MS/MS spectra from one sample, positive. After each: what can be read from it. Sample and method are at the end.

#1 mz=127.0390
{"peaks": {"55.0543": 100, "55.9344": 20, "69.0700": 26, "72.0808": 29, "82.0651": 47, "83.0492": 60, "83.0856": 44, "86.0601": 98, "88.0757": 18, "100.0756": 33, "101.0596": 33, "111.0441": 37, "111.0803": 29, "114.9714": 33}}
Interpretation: Losses from the precursor: CO2 to 83.0492. Low-mass fragments fit 111.0441 C6H7O2+, 83.0492 C5H7O+, 55.0543 C4H7+. No formula scored well. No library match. Observed at 139 s. Collision energy 25.

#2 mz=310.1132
{"peaks": {"59.0492": [31, "C3H7O+"], "121.0283": [39, "C7H5O2+"], "157.0158": 19, "167.0339": [46, "C8H7O4+"], "172.0132": 18, "173.0107": 100, "178.0496": [17, "C9H8NO3+"], "179.0336": [21, "C9H7O4+"], "197.0444": [29, "C9H9O5+"], "202.0777": 30, "214.0710": [18, "C9H12NO5+ (loss of C2H8O4)"], "241.1096": 39, "274.0922": [88, "C11H16NO7+ (loss of 2 H2O)"], "292.1029": [26, "C11H18NO8+ (loss of H2O)"]}}
Interpretation: Likely formula C11H19NO9 ([M+H]+, ion C11H20NO9+). Observed at 148 s. Collision energy 25.
Possible structures for C11H19NO9 [M+H]+ (probability): 0.07 N-acetylneuraminate, CC(=O)NC1C(O)CC(O)(C(=O)O)OC1C(O)C(O)CO | 0.05 Aceneuramic acid, CC(=O)NC(C(O)CC(=O)C(=O)O)C(O)C(O)C(O)CO | 0.88 none of these

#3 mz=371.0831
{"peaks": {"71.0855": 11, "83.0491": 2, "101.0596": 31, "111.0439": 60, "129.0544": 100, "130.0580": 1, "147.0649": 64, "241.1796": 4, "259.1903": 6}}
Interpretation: Reads as multiply charged ion. This ion alone may not settle the call. The spectrum may be mixed. Observed at 136 s. Collision energy 25.

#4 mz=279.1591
{"peaks": {"57.0700": [5, "C4H9+"], "72.9401": 2, "73.0137": 2, "75.9690": 2, "129.8875": 2, "149.0232": [100, "C8H5O3+"], "150.0265": 7, "150.9353": 3, "150.9459": 3, "150.9760": 3, "197.1180": 2, "202.0777": 9, "236.1576": 2, "236.1731": 5}}
Interpretation: Likely formula C16H22O4 ([M+H]+, ion C16H23O4+). Observed at 163 s. Collision energy 25.
Possible structures for C16H22O4 [M+H]+ (probability): 0.39 Dibutyl phthalate, CCCCOC(=O)c1ccccc1C(=O)OCCCC | 0.13 Diisobutyl phthalate, CC(C)COC(=O)c1ccccc1C(=O)OCC(C)C | 0.04 Octyl hydrogen phthalate, CCCCCCCCOC(=O)c1ccccc1C(=O)O | 0.44 none of these

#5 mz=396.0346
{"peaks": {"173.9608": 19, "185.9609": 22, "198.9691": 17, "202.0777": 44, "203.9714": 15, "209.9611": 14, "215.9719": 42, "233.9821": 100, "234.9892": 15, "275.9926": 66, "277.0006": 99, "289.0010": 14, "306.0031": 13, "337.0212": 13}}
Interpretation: Losses from the precursor: C6H10O5 to 233.9821, C6H12O6 to 215.9719. No formula scored well. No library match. Observed at 135 s. Collision energy 25.

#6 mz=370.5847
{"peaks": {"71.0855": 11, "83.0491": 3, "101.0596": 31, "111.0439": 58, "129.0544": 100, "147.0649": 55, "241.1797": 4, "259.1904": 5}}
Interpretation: Low-mass fragments fit 129.0544 C6H9O3+, 111.0439 C6H7O2+, 101.0596 C5H9O2+, 71.0855 C5H11+. No formula scored well. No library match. The spectrum may be mixed. Observed at 137 s. Collision energy 25.

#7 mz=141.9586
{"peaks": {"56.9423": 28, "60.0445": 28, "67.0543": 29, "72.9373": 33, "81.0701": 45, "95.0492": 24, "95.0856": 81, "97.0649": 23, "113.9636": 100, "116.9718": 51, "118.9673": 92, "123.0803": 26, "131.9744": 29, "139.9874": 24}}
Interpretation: Reads as inorganic or metal-containing ion. Observed at 131 s. Collision energy 25.

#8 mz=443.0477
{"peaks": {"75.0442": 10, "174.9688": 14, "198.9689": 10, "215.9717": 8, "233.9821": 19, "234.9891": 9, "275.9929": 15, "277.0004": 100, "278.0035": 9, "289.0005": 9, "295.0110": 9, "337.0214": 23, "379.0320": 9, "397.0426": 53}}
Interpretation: Losses from the precursor: CH2O2 to 397.0426. Low-mass fragments fit 75.0442 C3H7O2+. No formula scored well. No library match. Observed at 130 s. Collision energy 25.

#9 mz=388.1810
{"peaks": {"71.0856": [13, "C5H11+"], "101.0597": [24, "C5H9O2+"], "111.0440": [60, "C6H7O2+"], "129.0546": [100, "C6H9O3+"], "145.0495": [8, "C6H9O4+"], "147.0650": [98, "C6H11O4+"], "163.0603": [6, "C6H11O5+"], "202.0777": 15, "241.1796": 7, "259.1904": 20, "299.0615": 7, "325.1140": [5, "C12H21O10+ (loss of C2H9NO)"], "371.3163": 17, "388.1825": [13, "C14H30NO11+ (precursor)"]}}
Interpretation: Likely formula C14H26O11 ([M+NH4]+, ion C14H30NO11+). Observed at 158 s. Collision energy 25.

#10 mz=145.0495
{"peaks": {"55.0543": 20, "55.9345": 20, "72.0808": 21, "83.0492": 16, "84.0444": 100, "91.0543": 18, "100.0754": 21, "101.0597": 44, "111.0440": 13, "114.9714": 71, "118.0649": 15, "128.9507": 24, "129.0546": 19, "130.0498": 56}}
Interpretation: The ion is C6H9O4+. This scan alone may not settle the call. Some main peaks are unassigned, so the spectrum may be mixed. Observed at 148 s. Collision energy 25.

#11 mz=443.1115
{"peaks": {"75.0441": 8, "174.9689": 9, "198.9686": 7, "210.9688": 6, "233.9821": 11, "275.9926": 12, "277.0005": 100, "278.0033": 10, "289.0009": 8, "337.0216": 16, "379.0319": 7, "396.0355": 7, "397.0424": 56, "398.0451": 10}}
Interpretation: Low-mass fragments fit 75.0441 C3H7O2+. No formula scored well. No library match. The spectrum may be mixed. Observed at 136 s. Collision energy 25.

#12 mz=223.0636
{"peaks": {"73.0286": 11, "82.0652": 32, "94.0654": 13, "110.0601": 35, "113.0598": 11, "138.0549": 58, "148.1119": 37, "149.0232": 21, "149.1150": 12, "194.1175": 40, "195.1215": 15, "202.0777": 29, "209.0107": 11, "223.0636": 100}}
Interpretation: Low-mass fragments fit 113.0598 C6H9O2+, 110.0601 C6H8NO+, 94.0654 C6H8N+, 82.0652 C5H8N+, 73.0286 C3H5O2+. No formula scored well. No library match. Observed at 157 s. Collision energy 25.

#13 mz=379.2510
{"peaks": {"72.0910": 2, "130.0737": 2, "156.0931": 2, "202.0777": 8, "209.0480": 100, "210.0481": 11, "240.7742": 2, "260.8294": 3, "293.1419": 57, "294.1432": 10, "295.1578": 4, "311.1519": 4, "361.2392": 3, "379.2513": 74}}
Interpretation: Formula candidates: C19H39O5S+ 0.86. If right, neutral C19H38O5S, [M+H]+. Under C19H39O5S+: fragment formulas: 293.1419 C13H25O5S+, 209.0480 C7H13O5S+. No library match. Observed at 141 s. Collision energy 25.

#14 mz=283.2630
{"peaks": {"63.0894": 10, "69.0700": [14, "C5H9+"], "81.0702": [12, "C6H9+"], "83.0856": [18, "C6H11+"], "95.0855": [20, "C7H11+"], "107.0855": [11, "C8H11+"], "109.1011": [12, "C8H13+"], "123.1168": [11, "C9H15+"], "135.1169": [13, "C10H15+"], "166.0757": 10, "177.1641": 12, "202.0777": 41, "265.2533": [14, "C18H33O+ (loss of H2O)"], "283.2634": [100, "C18H35O2+ (precursor)"]}}
Interpretation: The ion is C18H35O2+. Observed at 142 s. Collision energy 25.

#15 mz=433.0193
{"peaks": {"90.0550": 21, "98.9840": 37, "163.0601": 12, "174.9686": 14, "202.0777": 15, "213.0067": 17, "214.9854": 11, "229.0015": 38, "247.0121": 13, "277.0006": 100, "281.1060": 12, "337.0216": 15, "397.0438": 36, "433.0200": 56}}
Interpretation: Losses from the precursor: HCl to 397.0438. Low-mass fragments fit 90.0550 C3H8NO2+. No formula scored well. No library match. The spectrum may be mixed. Observed at 157 s. Collision energy 25.

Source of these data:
Sample origin: Homo sapiens
MS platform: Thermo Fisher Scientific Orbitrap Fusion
Run details: clinical group: maternal vitamin D deficient (25-D <20 ng/mL); material: breast milk; extract: methanol; chromatography: Reversed phase; Phenomenex Luna C18 (100 mm x 1 mm, 3-micron, 100 angstrom Pore); sample source: Maternal Breast Milk MS Ionization; vitamin d status: Low
Study: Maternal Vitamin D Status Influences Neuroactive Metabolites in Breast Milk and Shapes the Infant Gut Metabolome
